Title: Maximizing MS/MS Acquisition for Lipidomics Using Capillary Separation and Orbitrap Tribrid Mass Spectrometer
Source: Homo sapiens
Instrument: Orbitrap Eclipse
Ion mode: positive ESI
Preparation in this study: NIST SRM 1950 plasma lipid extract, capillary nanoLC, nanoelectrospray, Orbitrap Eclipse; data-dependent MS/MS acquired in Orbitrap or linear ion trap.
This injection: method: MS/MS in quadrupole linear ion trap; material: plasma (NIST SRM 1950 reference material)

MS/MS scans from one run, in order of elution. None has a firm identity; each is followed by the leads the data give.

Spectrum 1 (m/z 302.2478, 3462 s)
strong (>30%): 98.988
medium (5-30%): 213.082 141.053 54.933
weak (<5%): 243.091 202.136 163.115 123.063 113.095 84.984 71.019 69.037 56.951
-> Best ion formula, uncertain: C20H32NO+. Some main peaks are unassigned, so the spectrum may be mixed.

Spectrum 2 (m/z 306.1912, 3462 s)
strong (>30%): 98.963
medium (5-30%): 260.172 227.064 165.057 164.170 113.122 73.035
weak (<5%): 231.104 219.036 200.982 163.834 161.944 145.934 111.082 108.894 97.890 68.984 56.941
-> Best ion formula, uncertain: C14H28NO6+. This scan alone may not settle the call. Some main peaks are unassigned, so the spectrum may be mixed.

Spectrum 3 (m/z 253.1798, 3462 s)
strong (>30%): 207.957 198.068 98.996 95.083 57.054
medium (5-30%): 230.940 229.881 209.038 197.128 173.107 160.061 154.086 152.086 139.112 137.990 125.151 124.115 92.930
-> Best ion formula, uncertain: C15H25O3+. Some main peaks are unassigned, so the spectrum may be mixed.

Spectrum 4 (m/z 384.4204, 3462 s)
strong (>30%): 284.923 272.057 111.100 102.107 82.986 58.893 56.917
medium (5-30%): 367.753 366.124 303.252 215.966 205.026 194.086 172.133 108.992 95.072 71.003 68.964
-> No confident formula. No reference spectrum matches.

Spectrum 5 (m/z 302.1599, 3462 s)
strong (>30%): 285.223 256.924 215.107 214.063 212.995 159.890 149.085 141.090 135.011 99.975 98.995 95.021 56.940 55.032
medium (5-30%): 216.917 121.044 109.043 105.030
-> Best ion formula, uncertain: C14H24NO6+. Some main peaks are unassigned, so the spectrum may be mixed.

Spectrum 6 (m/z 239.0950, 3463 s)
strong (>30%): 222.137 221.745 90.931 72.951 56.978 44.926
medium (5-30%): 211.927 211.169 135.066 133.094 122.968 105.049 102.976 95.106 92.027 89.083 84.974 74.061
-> No confident formula. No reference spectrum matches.

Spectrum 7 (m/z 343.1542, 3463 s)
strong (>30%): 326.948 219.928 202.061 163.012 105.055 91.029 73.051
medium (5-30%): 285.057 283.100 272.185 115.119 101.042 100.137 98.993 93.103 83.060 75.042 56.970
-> No confident formula. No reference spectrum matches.

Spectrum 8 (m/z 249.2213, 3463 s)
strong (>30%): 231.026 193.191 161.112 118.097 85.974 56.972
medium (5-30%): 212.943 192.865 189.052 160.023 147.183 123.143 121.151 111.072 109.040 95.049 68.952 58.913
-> No confident formula. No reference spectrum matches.

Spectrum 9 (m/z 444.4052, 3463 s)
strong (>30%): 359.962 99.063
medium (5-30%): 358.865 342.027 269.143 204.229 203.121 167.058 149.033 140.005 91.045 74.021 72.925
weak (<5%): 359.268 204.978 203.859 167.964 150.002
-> Best ion formula, uncertain: C26H54NO4+. This scan alone may not settle the call. Some main peaks are unassigned, so the spectrum may be mixed.

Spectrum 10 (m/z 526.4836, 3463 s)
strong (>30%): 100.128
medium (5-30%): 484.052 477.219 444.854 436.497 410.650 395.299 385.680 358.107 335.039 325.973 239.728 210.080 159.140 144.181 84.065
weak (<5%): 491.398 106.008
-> Best ion formula, uncertain: C32H64NO4+. This scan alone may not settle the call. Some main peaks are unassigned, so the spectrum may be mixed.

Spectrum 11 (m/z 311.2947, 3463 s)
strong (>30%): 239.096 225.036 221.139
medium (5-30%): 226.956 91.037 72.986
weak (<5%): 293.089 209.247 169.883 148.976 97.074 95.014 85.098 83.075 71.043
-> Best ion formula, uncertain: C20H39O2+. Some main peaks are unassigned, so the spectrum may be mixed.

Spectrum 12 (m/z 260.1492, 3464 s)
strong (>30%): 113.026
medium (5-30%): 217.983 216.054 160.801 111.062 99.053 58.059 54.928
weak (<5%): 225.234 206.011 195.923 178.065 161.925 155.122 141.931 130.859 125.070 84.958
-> Best ion formula, uncertain: C12H22NO5+.

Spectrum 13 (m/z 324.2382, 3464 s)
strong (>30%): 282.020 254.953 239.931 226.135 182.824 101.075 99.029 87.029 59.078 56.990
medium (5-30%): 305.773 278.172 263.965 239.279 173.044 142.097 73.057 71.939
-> No confident formula. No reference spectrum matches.

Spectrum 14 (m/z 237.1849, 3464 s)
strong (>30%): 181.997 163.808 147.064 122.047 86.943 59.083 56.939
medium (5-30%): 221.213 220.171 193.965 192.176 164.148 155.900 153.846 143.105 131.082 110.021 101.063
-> Best ion formula, uncertain: C15H25O2+. Some main peaks are unassigned, so the spectrum may be mixed.

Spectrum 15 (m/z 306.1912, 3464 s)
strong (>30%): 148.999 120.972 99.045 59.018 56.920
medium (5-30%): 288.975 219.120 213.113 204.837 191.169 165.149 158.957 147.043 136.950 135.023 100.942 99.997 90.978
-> Best ion formula, uncertain: C14H28NO6+. This scan alone may not settle the call. Some main peaks are unassigned, so the spectrum may be mixed.

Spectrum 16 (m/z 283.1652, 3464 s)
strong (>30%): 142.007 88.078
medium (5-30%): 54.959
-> Best ion formula, uncertain: C14H23N2O4+. This scan alone may not settle the call. Some main peaks are unassigned, so the spectrum may be mixed.

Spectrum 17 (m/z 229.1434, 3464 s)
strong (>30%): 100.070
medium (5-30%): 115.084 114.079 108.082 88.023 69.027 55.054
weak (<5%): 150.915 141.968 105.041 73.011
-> Best ion formula, uncertain: C12H21O4+. This ion alone may not settle the call. Some main peaks are unassigned, so the spectrum may be mixed.

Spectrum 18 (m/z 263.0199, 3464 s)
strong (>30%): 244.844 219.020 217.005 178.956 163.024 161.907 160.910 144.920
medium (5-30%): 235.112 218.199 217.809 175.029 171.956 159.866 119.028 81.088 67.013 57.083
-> Precursor loses C3H9NO2 to 171.956. No confident formula. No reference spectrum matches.

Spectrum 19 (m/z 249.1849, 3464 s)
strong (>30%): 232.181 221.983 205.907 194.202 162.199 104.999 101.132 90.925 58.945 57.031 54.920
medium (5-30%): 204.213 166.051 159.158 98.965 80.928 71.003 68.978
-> Best ion formula, uncertain: C16H25O2+. Some main peaks are unassigned, so the spectrum may be mixed.

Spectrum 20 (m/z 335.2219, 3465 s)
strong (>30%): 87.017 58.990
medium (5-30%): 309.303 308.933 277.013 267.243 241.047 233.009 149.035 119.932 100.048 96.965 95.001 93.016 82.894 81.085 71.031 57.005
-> Best ion formula, uncertain: C20H31O4+. Some main peaks are unassigned, so the spectrum may be mixed.

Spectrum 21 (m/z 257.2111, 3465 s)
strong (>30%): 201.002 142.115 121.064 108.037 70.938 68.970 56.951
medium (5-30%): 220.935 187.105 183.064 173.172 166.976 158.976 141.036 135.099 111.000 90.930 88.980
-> No confident formula. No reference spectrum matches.

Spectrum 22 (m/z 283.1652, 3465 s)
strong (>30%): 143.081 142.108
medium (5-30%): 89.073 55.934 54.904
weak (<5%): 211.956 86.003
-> Best ion formula, uncertain: C14H23N2O4+. This scan alone may not settle the call. Some main peaks are unassigned, so the spectrum may be mixed.

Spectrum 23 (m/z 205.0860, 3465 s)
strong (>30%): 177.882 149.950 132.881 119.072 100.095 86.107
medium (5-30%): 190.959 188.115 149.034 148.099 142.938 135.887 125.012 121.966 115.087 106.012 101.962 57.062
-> Best ion formula, uncertain: C12H13O3+. This scan alone may not settle the call. Some main peaks are unassigned, so the spectrum may be mixed.

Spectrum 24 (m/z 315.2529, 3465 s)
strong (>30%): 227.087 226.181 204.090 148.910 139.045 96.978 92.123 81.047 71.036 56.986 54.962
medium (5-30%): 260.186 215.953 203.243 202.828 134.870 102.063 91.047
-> Best ion formula, uncertain: C18H35O4+. Some main peaks are unassigned, so the spectrum may be mixed.

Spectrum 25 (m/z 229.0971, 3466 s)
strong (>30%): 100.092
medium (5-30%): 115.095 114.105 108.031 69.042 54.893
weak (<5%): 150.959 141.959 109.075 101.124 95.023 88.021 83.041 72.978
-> Best ion formula, uncertain: C13H13N2O2+. This scan alone may not settle the call. Some main peaks are unassigned, so the spectrum may be mixed.
